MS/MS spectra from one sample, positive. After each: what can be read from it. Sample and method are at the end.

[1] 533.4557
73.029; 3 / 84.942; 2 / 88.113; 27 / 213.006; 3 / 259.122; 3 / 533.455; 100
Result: Ion formula C32H62NaO4+; adduct and structure open. Another ion of the same compound would help confirm this. RT = 83 s

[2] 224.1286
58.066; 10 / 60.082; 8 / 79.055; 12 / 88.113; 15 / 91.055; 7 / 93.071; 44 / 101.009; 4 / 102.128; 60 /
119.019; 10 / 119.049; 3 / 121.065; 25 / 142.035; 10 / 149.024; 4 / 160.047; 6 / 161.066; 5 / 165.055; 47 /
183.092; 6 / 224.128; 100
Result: Peaks explained: 165.055 C9H9O3+, 121.065 C8H9O+, 93.071 C7H9+, 88.113 C5H14N+. Ion formula C12H18NO3+; adduct and structure open. Estimated probability 1.00. RT = 83 s

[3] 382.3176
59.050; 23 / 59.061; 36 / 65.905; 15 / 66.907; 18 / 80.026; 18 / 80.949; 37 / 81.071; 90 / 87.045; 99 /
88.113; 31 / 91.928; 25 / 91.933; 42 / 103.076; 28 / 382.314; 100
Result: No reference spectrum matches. Formula: undetermined. By mass alone: 88.113 C5H14N+, 87.045 C4H7O2+, 81.071 C6H9+, 59.061 C2H7N2+, 59.050 C3H7O+. RT = 84 s

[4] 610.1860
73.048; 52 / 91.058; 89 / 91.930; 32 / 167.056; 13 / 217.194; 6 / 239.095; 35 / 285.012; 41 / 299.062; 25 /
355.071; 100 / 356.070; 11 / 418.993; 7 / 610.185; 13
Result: Reads as siloxane background ion. Estimated probability 0.95. RT = 84 s

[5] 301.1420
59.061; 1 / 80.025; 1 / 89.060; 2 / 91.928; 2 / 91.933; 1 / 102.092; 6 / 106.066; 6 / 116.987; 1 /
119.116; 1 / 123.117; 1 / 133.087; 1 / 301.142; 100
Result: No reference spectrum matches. Formula: undetermined. By mass alone: 89.060 C4H9O2+, 59.061 C2H7N2+. RT = 85 s

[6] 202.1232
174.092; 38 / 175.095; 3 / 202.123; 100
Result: [M+H]+ of C13H15NO; best candidate, uncertain: 6-ethoxy-2,4-dimethylquinoline, CCOc1ccc2nc(C)cc(C)c2c1. Likely class: Quinolines and derivatives. Estimated probability 0.67. RT = 86 s.
Ranked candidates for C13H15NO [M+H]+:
- 6-ethoxy-2,4-dimethylquinoline, CCOc1ccc2nc(C)cc(C)c2c1 (0.67)
- none of these (0.33)

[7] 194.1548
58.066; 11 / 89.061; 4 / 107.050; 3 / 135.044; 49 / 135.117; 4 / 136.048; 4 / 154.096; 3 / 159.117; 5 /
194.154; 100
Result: Likely formula C12H19NO ([M+H]+, ion C12H20NO+). RT = 86 s

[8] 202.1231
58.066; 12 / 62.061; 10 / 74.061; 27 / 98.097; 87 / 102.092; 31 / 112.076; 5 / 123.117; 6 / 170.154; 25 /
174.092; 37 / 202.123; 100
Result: Best ion formula, uncertain: C13H16NO+. A better scan would help confirm this. Estimated probability 0.81. RT = 104 s.
Ranked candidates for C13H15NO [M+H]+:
- 6-ethoxy-2,4-dimethylquinoline, CCOc1ccc2nc(C)cc(C)c2c1 (0.24)
- none of these (0.76)

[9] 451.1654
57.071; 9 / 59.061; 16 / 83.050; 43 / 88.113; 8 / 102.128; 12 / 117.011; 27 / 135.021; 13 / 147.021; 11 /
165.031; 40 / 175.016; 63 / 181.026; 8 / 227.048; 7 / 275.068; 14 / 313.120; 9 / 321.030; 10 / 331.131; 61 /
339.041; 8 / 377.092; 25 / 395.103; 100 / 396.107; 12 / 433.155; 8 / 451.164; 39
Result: Assigned ions: 395.103 C15H25O8P2+, 175.016 C6H8O4P+, 83.050 C5H7O+. Best ion formula, uncertain: C19H33O8P2+. Estimated probability 0.61. RT = 104 s

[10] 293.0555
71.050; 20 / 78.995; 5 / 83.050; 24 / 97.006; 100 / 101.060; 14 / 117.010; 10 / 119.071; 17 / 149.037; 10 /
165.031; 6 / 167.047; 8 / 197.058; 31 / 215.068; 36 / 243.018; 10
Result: Likely formula C7H18O8P2 ([M+H]+, ion C7H19O8P2+). Likely class: Organic phosphonic acids and derivatives. A better scan would help confirm this. Estimated probability 0.89. RT = 106 s.
Ranked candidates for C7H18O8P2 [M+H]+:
- CP(=O)(O)OCC(CO)(CO)COP(C)(=O)O (0.37)
- none of these (0.63)

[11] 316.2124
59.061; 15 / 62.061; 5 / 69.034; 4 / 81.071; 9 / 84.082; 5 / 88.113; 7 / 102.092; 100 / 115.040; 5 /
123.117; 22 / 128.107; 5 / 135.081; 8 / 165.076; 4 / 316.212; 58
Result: Likely formula C16H29NO5 ([M+H]+, ion C16H30NO5+). Estimated probability 0.86. RT = 108 s.
Ranked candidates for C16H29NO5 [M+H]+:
- COC(=O)CCC(=O)OCCN1C(C)(C)CC(O)CC1(C)C (0.11)
- CC1(C)CC(OC(=O)CCCC(=O)O)CC(C)(C)N1CCO (in silico) (0.03)
- COC(=O)CCC(=O)OC1CC(C)(C)N(CCO)C(C)(C)C1 (in silico) (0.03)
- none of these (0.83)

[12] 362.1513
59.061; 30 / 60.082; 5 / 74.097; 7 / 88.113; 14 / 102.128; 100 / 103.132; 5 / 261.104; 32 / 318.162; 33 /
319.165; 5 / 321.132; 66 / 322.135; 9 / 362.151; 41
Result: Likely Levofloxacin, CC1COc2c(N3CCN(C)CC3)c(F)cc3c(=O)c(C(=O)O)cn1c23 or a close isomer (C18H20FN3O4, [M+H]+). Estimated probability 0.85. RT = 108 s.
Ranked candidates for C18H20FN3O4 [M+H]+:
- Levofloxacin, CC1COc2c(N3CCN(C)CC3)c(F)cc3c(=O)c(C(=O)O)cn1c23 (0.44)
- COc1c(N2CCNCC2)c(F)cc2c(=O)c(C(=O)O)cn(C3CC3)c12 (0.07)
- CC1COc2c(F)c(N3CCN(C)CC3)cc3c(=O)c(C(=O)O)cn1c23 (0.04)
- CC1C(C(=O)O)Oc2c(N3CCN(C)CC3)c(F)cc3c(=O)ccn1c23 (0.04)
- none of these (0.41)

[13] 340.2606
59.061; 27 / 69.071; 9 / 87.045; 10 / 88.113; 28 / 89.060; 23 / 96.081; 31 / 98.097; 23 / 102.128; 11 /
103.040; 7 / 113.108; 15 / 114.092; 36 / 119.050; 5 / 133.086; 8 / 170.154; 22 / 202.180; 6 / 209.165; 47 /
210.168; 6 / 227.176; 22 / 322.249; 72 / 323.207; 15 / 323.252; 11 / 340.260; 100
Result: Peaks explained: 322.249 C18H32N3O2+, 209.165 C12H21N2O+. Likely formula C18H33N3O3 ([M+H]+, ion C18H34N3O3+). Estimated probability 0.85. RT = 108 s.
Ranked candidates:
- O=C1CCCCCNC(=O)CCCCCNC(=O)CCCCCN1 as [M+H]+ (0.47)
- 6-[6-(6-aminohexanoylamino)hexanoylamino]hexanoic acid, NCCCCCC(=O)NCCCCCC(=O)NCCCCCC(=O)O as [M+H-H2O]+ (0.09)
- none of these (0.44)

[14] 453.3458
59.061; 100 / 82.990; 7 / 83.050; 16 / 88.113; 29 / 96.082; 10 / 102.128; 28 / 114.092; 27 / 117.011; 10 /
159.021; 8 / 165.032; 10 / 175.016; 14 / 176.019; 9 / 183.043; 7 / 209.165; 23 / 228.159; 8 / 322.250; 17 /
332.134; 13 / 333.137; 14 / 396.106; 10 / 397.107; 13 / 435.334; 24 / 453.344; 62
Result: [M+H]+ of C24H44N4O4; best candidate, uncertain: O=C1CCCCCNC(=O)CCCCCNC(=O)CCCCCNC(=O)CCCCCN1. A better scan would help confirm this. Estimated probability 0.68. RT = 109 s.
Ranked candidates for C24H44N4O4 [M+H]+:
- O=C1CCCCCNC(=O)CCCCCNC(=O)CCCCCNC(=O)CCCCCN1 (0.68)
- none of these (0.32)

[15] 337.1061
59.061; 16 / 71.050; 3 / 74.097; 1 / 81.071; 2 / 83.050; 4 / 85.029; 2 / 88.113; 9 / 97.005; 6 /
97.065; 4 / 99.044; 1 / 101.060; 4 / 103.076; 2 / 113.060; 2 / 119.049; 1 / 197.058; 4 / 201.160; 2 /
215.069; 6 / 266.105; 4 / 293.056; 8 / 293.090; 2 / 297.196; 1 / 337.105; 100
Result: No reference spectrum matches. Candidate ion formulas, none certain: C12H21N2O7S+, score 0.20; C15H18ClN4O3+, score 0.09. By mass alone: 88.113 C5H14N+, 85.029 C4H5O2+, 81.071 C6H9+, 74.097 C4H12N+, 59.061 C2H7N2+. RT = 111 s

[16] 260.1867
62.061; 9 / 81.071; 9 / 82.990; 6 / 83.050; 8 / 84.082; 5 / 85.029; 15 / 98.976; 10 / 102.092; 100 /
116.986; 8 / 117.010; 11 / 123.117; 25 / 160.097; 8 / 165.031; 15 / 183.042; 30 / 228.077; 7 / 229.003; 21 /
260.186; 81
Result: Best ion formula, uncertain: C13H26NO4+. Estimated probability 0.53. RT = 112 s

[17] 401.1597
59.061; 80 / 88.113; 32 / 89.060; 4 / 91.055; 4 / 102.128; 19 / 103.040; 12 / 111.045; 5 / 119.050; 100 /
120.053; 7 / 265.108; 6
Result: Likely formula C22H24O7 ([M+H]+, ion C22H25O7+). Much of the strong signal is not assigned to this ion. RT = 113 s

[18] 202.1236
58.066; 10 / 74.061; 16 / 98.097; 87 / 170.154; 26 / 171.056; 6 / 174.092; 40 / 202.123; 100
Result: Best ion formula, uncertain: C13H16NO+. A better scan would help confirm this. Estimated probability 0.73. RT = 114 s.
Ranked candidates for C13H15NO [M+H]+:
- 6-ethoxy-2,4-dimethylquinoline, CCOc1ccc2nc(C)cc(C)c2c1 (0.21)
- none of these (0.79)

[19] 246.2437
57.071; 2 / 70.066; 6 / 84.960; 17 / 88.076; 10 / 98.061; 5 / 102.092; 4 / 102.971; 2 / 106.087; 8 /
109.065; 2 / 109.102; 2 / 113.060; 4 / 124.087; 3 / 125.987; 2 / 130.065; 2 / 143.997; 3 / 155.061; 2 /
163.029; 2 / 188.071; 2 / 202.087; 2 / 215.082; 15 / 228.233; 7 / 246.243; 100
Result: Peaks explained: 228.233 C14H30NO+, 109.102 C8H13+, 57.071 C4H9+. Ion formula C14H32NO2+; adduct and structure open. RT = 114 s

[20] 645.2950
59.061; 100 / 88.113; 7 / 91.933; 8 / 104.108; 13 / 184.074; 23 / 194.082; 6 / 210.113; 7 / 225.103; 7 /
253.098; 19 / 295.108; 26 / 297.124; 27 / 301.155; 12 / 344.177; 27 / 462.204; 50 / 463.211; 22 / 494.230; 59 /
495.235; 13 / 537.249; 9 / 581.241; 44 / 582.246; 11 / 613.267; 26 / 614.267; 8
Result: Main product ions: 581.241 C33H33N4O6+, 462.204 C26H28N3O5+, 344.177 C22H22N3O+, 59.061 C2H7N2+. Likely formula C35H40N4O8 ([M+H]+, ion C35H41N4O8+). Estimated probability 0.76. RT = 114 s.
Ranked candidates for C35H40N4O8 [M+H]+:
- C=CC1=C(C)C(=C(OC)c2[nH]c(C(OC)c3[nH]c(C=C4NC(=O)C(C)=C4C=C)c(C)c3CCC(=O)O)c(CCC(=O)O)c2C)NC1=O (0.19)
- none of these (0.81)

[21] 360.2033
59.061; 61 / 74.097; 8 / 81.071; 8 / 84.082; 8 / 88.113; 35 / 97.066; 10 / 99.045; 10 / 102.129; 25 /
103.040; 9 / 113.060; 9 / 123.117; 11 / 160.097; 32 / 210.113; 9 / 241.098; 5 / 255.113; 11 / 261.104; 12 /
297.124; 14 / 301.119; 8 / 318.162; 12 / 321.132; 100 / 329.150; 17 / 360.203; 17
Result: Best ion formula, uncertain: C17H30NO7+. The call may need more than this one scan. Much of the strong signal is not assigned to this ion. RT = 116 s

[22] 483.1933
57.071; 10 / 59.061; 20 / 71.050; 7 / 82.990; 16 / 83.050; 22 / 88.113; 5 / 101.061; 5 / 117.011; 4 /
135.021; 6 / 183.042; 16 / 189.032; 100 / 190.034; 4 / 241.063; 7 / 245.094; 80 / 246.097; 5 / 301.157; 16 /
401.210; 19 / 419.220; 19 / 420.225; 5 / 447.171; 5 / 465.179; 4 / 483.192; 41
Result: Reads as metal adduct ion. Estimated probability 0.58. RT = 116 s

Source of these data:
Instrument: Q-Exactive
Preparation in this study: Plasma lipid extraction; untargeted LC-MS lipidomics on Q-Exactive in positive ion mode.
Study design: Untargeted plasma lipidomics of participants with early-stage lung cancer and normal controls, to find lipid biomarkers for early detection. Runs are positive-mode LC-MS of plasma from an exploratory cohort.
Run type: pooled QC
Study: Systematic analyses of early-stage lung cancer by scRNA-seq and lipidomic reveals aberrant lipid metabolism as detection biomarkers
